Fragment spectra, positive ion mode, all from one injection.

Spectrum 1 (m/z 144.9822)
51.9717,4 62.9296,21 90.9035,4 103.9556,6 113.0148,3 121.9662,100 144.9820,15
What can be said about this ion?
Likely inorganic or metal-containing ion. Confidence 0.80. RT 16.5 min. Energy setting: 30.

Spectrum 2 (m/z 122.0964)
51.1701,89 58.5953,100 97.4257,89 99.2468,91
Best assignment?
Tentative composition C8H12N+. A better scan would help confirm this. Some main peaks are unassigned, so the spectrum may be mixed. RT 17.9 min. Energy setting: 30.

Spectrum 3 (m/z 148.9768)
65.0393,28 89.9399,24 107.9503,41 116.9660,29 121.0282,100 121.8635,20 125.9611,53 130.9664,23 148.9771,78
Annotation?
Likely inorganic or metal-containing ion. Confidence 0.80. The spectrum may be mixed. RT 19.2 min. Energy setting: 30.

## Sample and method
Mass spectrometer: Thermo Scientific Q Exactive Plus
MassIVE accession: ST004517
